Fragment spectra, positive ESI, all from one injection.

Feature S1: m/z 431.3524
# top [over 50%]
167.0705 [C9H11O3+]
# high [15 to 50%]
151.0756 [C9H11O2+]
# mid [4 to 15%]
207.1021 [C12H15O3+]; 203.1071 [C13H15O2+]; 193.0862 [C11H13O3+]; 189.0924 [C12H13O2+]; 181.0863 [C10H13O3+]; 179.0703 [C10H11O3+]; 177.0918 [C11H13O2+]; 165.0916 [C10H13O2+]; 165.0549 [C9H9O3+]; 109.1011 [C8H13+]; 95.0856 [C7H11+]; 85.1014 [C6H13+]; 81.0702 [C6H9+]
# low [up to 4%]
291.3054; 221.1172; 97.1013
Ion C28H47O3+, likely [M+H]+ of C28H46O3; structure open. It comes off at 6.5 min.
Ranked candidates for C28H46O3 [M+H]+: CC(=CCC1=C(O)C(C)=C(C)C(=O)C1=O)CCCC(C)CCCC(C)CCCC(C)C, p=25%; CC1=C(C)C2=C(CCC(C)(CCCC(C)CCCC(C)CCCC(C)C)O2)C(=O)C1=O, p=19%; 2-hexadecyl-2,7,8-trimethyl-3,4-dihydrochromene-5,6-dione, CCCCCCCCCCCCCCCCC1(C)CCC2=C(O1)C(C)=C(C)C(=O)C2=O, p=3%; other, p=53%

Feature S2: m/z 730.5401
# top [over 50%]
601.5178 [C39H69O4+ (loss of CH8NO4P)]; 573.4879 [C37H65O4+ (loss of C3H12NO4P)]
# high [15 to 50%]
169.0263 [C4H10O5P+]; 95.0855 [C7H11+]; 81.0702 [C6H9+]
# mid [4 to 15%]
683.3657; 147.1172 [C11H15+]; 135.1169 [C10H15+]; 133.1014 [C10H13+]; 126.0656; 123.9129; 123.1167 [C9H15+]; 109.1011 [C8H13+]; 107.0857 [C8H11+]; 105.0699 [C8H9+]; 97.1017 [C7H13+]; 93.0701 [C7H9+]; 79.0545 [C6H7+]
Ion C40H77NO8P+, likely [M+NH4]+ of C40H73O8P; structure open. It comes off at 6.0 min.
Ranked candidates for C40H73O8P [M+NH4]+: CCC=CCC=CCC=CCCCCCCCCCC(=O)OC(COC(=O)CCCCCCCCCCCCCCC)COP(=O)(O)OC, p=10%; CCC=CCC=CCC=CCCCCCCCC(=O)OC(COC(=O)CCCCCCCCCCCCCCC)COP(=O)(O)OCCC (in silico), p=5%; CCC=CCC=CCC=CCCCCCCCC(=O)OC(COC(=O)CCCCCCCCCCCCCCCCC)COP(=O)(O)OC, p=4%; other, p=81%

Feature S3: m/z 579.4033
# top [over 50%]
543.3835 [C37H51O3+ (loss of 2 H2O)]; 177.0548 [C10H9O3+]
# high [15 to 50%]
561.3962 [C37H53O4+ (loss of H2O)]; 217.0867 [C13H13O3+]; 205.0861 [C12H13O3+]; 145.0286 [C9H5O2+]
# mid [4 to 15%]
501.3386 [C34H45O3+ (loss of C3H10O2)]; 329.2115 [C21H29O3+]; 207.1018 [C12H15O3+]; 201.1630 [C15H21+]; 187.1482 [C14H19+]; 185.1332 [C14H17+]; 173.1321 [C13H17+]; 145.1012 [C11H13+]; 131.0857 [C10H11+]; 107.0855 [C8H11+]; 95.0857 [C7H11+]; 81.0700 [C6H9+]
Ion formula probably C37H55O5+. It comes off at 5.7 min.
Ranked candidates for C37H54O5 [M+H]+: Guanahanolide A, C=C(C)C1CC(O)C2(C)CCCC3C2C1CC(C)C3(C)CCC(C)=CC(O)C1CCC(=O)c2c(OC)cc(OC)cc21, p=10%; other, p=90%

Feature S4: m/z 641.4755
# top [over 50%]
280.1543 [C15H22NO4+]; 234.1491 [C14H20NO2+]
# high [15 to 50%]
262.1437 [C15H20NO3+]; 207.1383 [C13H19O2+]
# mid [4 to 15%]
298.1648 [C15H24NO5+]; 244.1337 [C15H18NO2+]; 235.1329 [C14H19O3+]; 216.1387 [C14H18NO+]; 189.1279 [C13H17O+]
# low [up to 4%]
322.1638; 176.1438; 121.1013
Ion formula probably C35H65N2O8+. It comes off at 5.8 min.

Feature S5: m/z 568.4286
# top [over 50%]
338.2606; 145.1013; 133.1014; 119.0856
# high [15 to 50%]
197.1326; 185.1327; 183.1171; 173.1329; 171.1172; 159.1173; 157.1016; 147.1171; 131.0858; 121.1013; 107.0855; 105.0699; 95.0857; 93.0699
Ion formula probably C40H55O2+. What was isolated is the M+1 isotope of that ion. It comes off at 6.0 min.

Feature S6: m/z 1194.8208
# top [over 50%]
563.2283; 219.1747 [C15H23O+]
# high [15 to 50%]
731.4149 [C44H59O9+]; 729.2921 [C41H45O12+]; 675.3521 [C40H51O9+]; 619.2900; 163.1119 [C11H15O+]; 107.0494 [C7H7O+ hydroxybenzyl]
# mid [4 to 15%]
415.1758 [C23H27O7+]; 205.1228 [C13H17O2+]; 203.1432 [C14H19O+]; 149.0600 [C9H9O2+]; 83.0495 [C5H7O+]
# low [up to 4%]
787.4694; 785.3558; 711.2806; 527.3058; 471.2357
Likely Antioxidant 1010, CC(C)(C)c1cc(CCC(=O)OCC(COC(=O)CCc2cc(C(C)(C)C)c(O)c(C(C)(C)C)c2)(COC(=O)CCc2cc(C(C)(C)C)c(O)c(C(C)(C)C)c2)COC(=O)CCc2cc(C(C)(C)C)c(O)c(C(C)(C)C)c2)cc(C(C)(C)C)c1O (C73H108O12, [M+NH4]+). It comes off at 6.6 min.
Ranked candidates for C73H108O12 [M+NH4]+: Antioxidant 1010, CC(C)(C)c1cc(CCC(=O)OCC(COC(=O)CCc2cc(C(C)(C)C)c(O)c(C(C)(C)C)c2)(COC(=O)CCc2cc(C(C)(C)C)c(O)c(C(C)(C)C)c2)COC(=O)CCc2cc(C(C)(C)C)c(O)c(C(C)(C)C)c2)cc(C(C)(C)C)c1O, p=85%; other, p=15%

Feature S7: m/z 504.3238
# top [over 50%]
375.1725 [C21H28O4P+ (loss of C8H19N)]
# high [15 to 50%]
487.2976 [C29H44O4P+ (loss of NH3)]; 431.2349 [C25H36O4P+ (loss of C4H11N)]; 319.1095 [C17H20O4P+ (loss of C12H27N)]; 263.0468
# low [up to 4%]
504.3285 [precursor]
Tentatively CC(C)(C)c1cc2c(c(C(C)(C)C)c1)OP(=O)(O)Oc1c(cc(C(C)(C)C)cc1C(C)(C)C)C2 (C29H43O4P, [M+NH4]+). It comes off at 5.6 min.
Ranked candidates for C29H43O4P [M+NH4]+: CC(C)(C)c1cc2c(c(C(C)(C)C)c1)OP(=O)(O)Oc1c(cc(C(C)(C)C)cc1C(C)(C)C)C2, p=63%; other, p=37%

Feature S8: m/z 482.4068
# top [over 50%]
133.0860; 89.0598
# high [15 to 50%]
283.1753 [C12H27O7+ (loss of C13H29N)]; 177.1123
# mid [4 to 15%]
465.3798 [C25H53O7+ (loss of NH3)]; 239.1488 [C10H23O6+]; 85.1013 [C6H13+]
# low [up to 4%]
195.1235
Ion C25H56NO7+, likely [M+NH4]+ of C25H52O7; structure open. It comes off at 5.5 min.
Ranked candidates for C25H52O7 [M+NH4]+: CCCCCCCCCCCCCOCCOCCOCCOCCOCCOCCO, p=13%; CCCCCCCCCCCC(C)OCCOCCOCCOCCOCCOCCO (in silico), p=7%; other, p=80%

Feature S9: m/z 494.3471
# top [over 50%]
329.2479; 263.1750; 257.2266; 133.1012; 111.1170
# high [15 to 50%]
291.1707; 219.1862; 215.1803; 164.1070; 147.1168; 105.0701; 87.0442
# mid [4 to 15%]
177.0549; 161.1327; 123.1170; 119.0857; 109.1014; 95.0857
Small ions: 161.1327 C12H17+, 123.1170 C9H15+, 119.0857 C9H11+, 111.1170 C8H15+, 109.1014 C8H13+, 105.0701 C8H9+, 95.0857 C7H11+, 87.0442 C4H7O2+. Tentative formulas, best first: C28H48NO6+ (score 0.22, explains 96%). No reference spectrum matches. It comes off at 5.7 min.

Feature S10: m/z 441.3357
# top [over 50%]
441.3372 [precursor]
# high [15 to 50%]
301.1792 [C19H25O3+ (loss of C10H20)]; 83.0857 [C6H11+]
# mid [4 to 15%]
423.3293 [C29H43O2+ (loss of H2O)]; 341.3257; 315.2323 [C21H31O2+ (loss of C8H14O)]; 285.1853 [C19H25O2+ (loss of C10H20O)]; 284.2663; 275.1639 [C17H23O3+ (loss of C12H22)]; 145.1013 [C11H13+]; 133.1011 [C10H13+]; 121.1013 [C9H13+]; 119.0859 [C9H11+]; 109.1014 [C8H13+]; 97.1013 [C7H13+]; 95.0857 [C7H11+]; 93.0700 [C7H9+]; 81.0702 [C6H9+]
Composition C29H45O3+; not identified further. A better scan would help confirm this. It comes off at 5.6 min.

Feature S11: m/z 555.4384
# top [over 50%]
254.1389 [C13H20NO4+]
# high [15 to 50%]
236.1283 [C13H18NO3+]; 208.1335 [C12H18NO2+]; 190.1227 [C12H16NO+]
# mid [4 to 15%]
218.1176 [C13H16NO2+]; 180.1382 [C11H18NO+]; 163.1119 [C11H15O+]; 162.1281 [C11H16N+]; 107.0492 [C7H7O+]
# low [up to 4%]
181.1220; 124.1121; 121.1011
Ion formula probably C31H59N2O6+. It comes off at 5.9 min.

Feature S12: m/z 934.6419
# top [over 50%]
527.3003 [C31H43O7+]; 471.2380 [C27H35O7+]; 415.1753 [C23H27O7+]; 219.1745 [C15H23O+]; 163.1118 [C11H15O+]
# high [15 to 50%]
619.2904; 581.2390 [C32H37O10+]; 563.2275; 149.0598 [C9H9O2+]; 107.0492 [C7H7O+ hydroxybenzyl]; 83.0493 [C5H7O+]
# mid [4 to 15%]
731.4167; 675.3527; 637.3019 [C36H45O10+]; 583.3640 [C35H51O7+]; 267.1222 [C14H19O5+]; 205.1225 [C13H17O2+]; 159.0806 [C11H11O+]
Likely CC(C)(C)c1cc(CCC(=O)OCC(CO)(COC(=O)CCc2cc(C(C)(C)C)c(O)c(C(C)(C)C)c2)COC(=O)CCc2cc(C(C)(C)C)c(O)c(C(C)(C)C)c2)cc(C(C)(C)C)c1O (C56H84O10, [M+NH4]+). It comes off at 5.9 min.
Ranked candidates for C56H84O10 [M+NH4]+: CC(C)(C)c1cc(CCC(=O)OCC(CO)(COC(=O)CCc2cc(C(C)(C)C)c(O)c(C(C)(C)C)c2)COC(=O)CCc2cc(C(C)(C)C)c(O)c(C(C)(C)C)c2)cc(C(C)(C)C)c1O, p=75%; other, p=25%

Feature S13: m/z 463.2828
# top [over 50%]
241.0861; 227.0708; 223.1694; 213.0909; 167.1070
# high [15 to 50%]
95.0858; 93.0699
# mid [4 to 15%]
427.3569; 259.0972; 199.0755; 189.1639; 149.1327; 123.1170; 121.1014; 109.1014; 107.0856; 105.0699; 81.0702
Reads as siloxane background ion. A better scan would help confirm this. It comes off at 5.6 min.

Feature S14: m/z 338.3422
# top [over 50%]
338.3416 [precursor]; 97.1013 [C7H13+]; 83.0857 [C6H11+]
# high [15 to 50%]
321.3156 [C22H41O+ (loss of NH3)]; 303.3046 [C22H39+ (loss of H2O + NH3)]; 149.1330 [C11H17+ (loss of C11H27NO)]; 135.1167 [C10H15+]; 123.1167 [C9H15+]; 121.1012 [C9H13+]; 114.0916 [C6H12NO+]; 111.1168 [C8H15+]; 111.0807 [C7H11O+]; 109.1013 [C8H13+]; 100.0758 [C5H10NO+]; 97.0650 [C6H9O+]; 95.0856 [C7H11+]; 85.1014 [C6H13+]; 81.0702 [C6H9+]
Ion C22H44NO+, likely [M+H]+ of C22H43NO; structure open. It comes off at 6.2 min.

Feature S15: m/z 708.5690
# top [over 50%]
86.0966 [C5H12N+]
# high [15 to 50%]
447.3607 [C27H47N2O3+]; 419.3630; 245.1859 [C12H25N2O3+]
# mid [4 to 15%]
199.1810 [C11H23N2O+]; 132.1021 [C6H14NO2+]
# low [up to 4%]
578.4493; 510.7820; 227.1759
Ion formula probably C39H74N5O6+. Another ion of the same compound would help confirm this. It comes off at 5.8 min.

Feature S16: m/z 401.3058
# top [over 50%]
141.0547 [C7H9O3+]
# high [15 to 50%]
197.1173 [C11H17O3+]; 149.1327 [C11H17+]; 135.1169 [C10H15+]; 109.1012 [C8H13+]; 95.0856 [C7H11+]
# mid [4 to 15%]
205.1954 [C15H25+ (loss of C11H16O3)]; 163.1487 [C12H19+]; 123.1169 [C9H15+]; 123.0441 [C7H7O2+]; 121.1015 [C9H13+]; 107.0858 [C8H11+]; 93.0700 [C7H9+]; 81.0700 [C6H9+]
# low [up to 4%]
111.1173
Ion C26H41O3+, likely [M+H]+ of C26H40O3; structure open. It comes off at 5.8 min.

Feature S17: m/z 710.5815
# top [over 50%]
86.0966 [C5H12N+]
# high [15 to 50%]
421.3799 [C26H49N2O2+]; 245.1863 [C12H25N2O3+]
# mid [4 to 15%]
580.4718; 449.3739; 227.1759 [C12H23N2O2+]; 200.1656 [C11H22NO2+]; 199.1808 [C11H23N2O+]; 132.1020 [C6H14NO2+]
# low [up to 4%]
467.3837; 336.2894; 155.1181
Ion formula probably C39H76N5O6+. It comes off at 6.0 min.
Ranked candidates for C39H72N4O6 [M+NH4]+: CCCCCCCCCCCCC1CC(=O)NC(CC(C)C)C(=O)NC(CC(C)C)C(=O)NC(CC(C)C)C(=O)NC(CC(C)C)C(=O)O1 (in silico), p=10%; other, p=90%

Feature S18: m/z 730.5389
# top [over 50%]
573.4887 [C37H65O4+ (loss of C3H12NO4P)]
# high [15 to 50%]
601.5219 [C39H69O4+ (loss of CH8NO4P)]; 257.1025; 169.0260 [C4H10O5P+]; 109.1012 [C8H13+]; 95.0856 [C7H11+]; 93.0701 [C7H9+]; 81.0701 [C6H9+]
# mid [4 to 15%]
679.3309; 335.8716; 239.0917 [C12H15O5+]; 221.0810 [C12H13O4+]; 193.0856 [C11H13O3+]; 135.1172 [C10H15+]; 113.0002 [CH6O4P+]; 107.0858 [C8H11+]; 83.0858 [C6H11+]; 79.0546 [C6H7+]
Ion formula probably C40H77NO8P+. It comes off at 6.4 min.

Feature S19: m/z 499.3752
# top [over 50%]
254.1389 [C13H20NO4+]; 236.1283 [C13H18NO3+]
# high [15 to 50%]
310.2011 [C17H28NO4+ (loss of C10H23NO2)]; 208.1334 [C12H18NO2+]; 190.1228 [C12H16NO+]; 163.1119 [C11H15O+]
# mid [4 to 15%]
218.1181 [C13H16NO2+]; 181.1225 [C11H17O2+]; 180.1385 [C11H18NO+]; 162.1280 [C11H16N+]; 107.0492 [C7H7O+]
# low [up to 4%]
209.1172; 191.1062; 147.1168; 145.1014; 124.1121; 121.1014; 121.0648
Ion formula probably C27H51N2O6+. It comes off at 5.6 min.

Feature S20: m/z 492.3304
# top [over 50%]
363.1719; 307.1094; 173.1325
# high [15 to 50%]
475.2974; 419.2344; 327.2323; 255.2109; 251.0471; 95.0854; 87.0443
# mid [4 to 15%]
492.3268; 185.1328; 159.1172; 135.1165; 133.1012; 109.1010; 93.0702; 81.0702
Ion C28H46NO6+, likely [M+NH4]+ of C28H42O6; structure open. It comes off at 5.6 min.

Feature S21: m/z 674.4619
# top [over 50%]
323.1855 [C18H27O5+]; 267.1227 [C14H19O5+]
# high [15 to 50%]
533.4935; 527.3008; 471.2368; 433.1861 [C23H29O8+]; 415.1751; 219.1751 [C15H23O+]; 163.1117 [C11H15O+]; 97.1011 [C7H13+]; 83.0857 [C6H11+]
# mid [4 to 15%]
489.2484 [C27H37O8+ (loss of C12H27N)]; 280.2630 [C18H34NO+]; 161.0811 [C7H13O4+]; 149.0601 [C9H9O2+]; 107.0494 [C7H7O+]; 83.0493 [C5H7O+]; 81.0701 [C6H9+]
Ion formula probably C39H64NO8+. A better scan would help confirm this. It comes off at 5.6 min.

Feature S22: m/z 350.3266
# top [over 50%]
151.0966 [C6H15O4+ (loss of C13H29N)]; 89.0598
# high [15 to 50%]
315.2315; 255.2108; 133.0860
# mid [4 to 15%]
333.2995 [C19H41O4+ (loss of NH3)]; 333.1616; 273.2212; 147.1167 [C11H15+]; 123.1167 [C9H15+]; 109.1012 [C8H13+]; 107.0701 [C4H11O3+]; 85.1014 [C6H13+]
# low [up to 4%]
173.1323; 125.0962
[M+NH4]+ of C19H40O4; probably 2-[2-(2-tridecoxyethoxy)ethoxy]ethanol, CCCCCCCCCCCCCOCCOCCOCCO or a near isomer. It comes off at 5.6 min.
Ranked candidates for C19H40O4 [M+NH4]+: 2-[2-(2-tridecoxyethoxy)ethoxy]ethanol, CCCCCCCCCCCCCOCCOCCOCCO, p=70%; other, p=30%

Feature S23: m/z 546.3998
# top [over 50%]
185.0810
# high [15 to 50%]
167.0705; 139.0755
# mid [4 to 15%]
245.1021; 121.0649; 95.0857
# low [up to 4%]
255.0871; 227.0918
Small ions: 95.0857 C7H11+. Tentative formulas, best first: C29H56NO8+ (score 0.34, explains 100%). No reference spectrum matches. It comes off at 5.8 min.

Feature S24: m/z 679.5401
# top [over 50%]
86.0966 [C5H12N+]
# high [15 to 50%]
449.3741; 421.3788; 231.1704 [C11H23N2O3+]
# mid [4 to 15%]
185.1653 [C10H21N2O+]
# low [up to 4%]
467.3850; 213.1601; 186.1493; 155.1187; 132.1019
Ion formula probably C38H71N4O6+. It comes off at 6.0 min.

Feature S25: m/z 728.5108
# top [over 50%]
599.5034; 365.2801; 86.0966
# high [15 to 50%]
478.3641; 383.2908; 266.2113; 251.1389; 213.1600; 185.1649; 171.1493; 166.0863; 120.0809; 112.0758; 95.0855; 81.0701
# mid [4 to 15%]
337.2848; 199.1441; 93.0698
Small ions: 120.0809 C8H10N+, 86.0966 C5H12N+, 81.0701 C6H9+. No confident formula. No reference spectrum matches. It comes off at 5.5 min.

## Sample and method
The study covers: Pseudomonas, Bacillus, Melon
Acquired on: Q Exactive
Sample metadata: material: soil; treatment: Bacillus FZB42
Title: bacterized plants
Tags: Bacterized plants
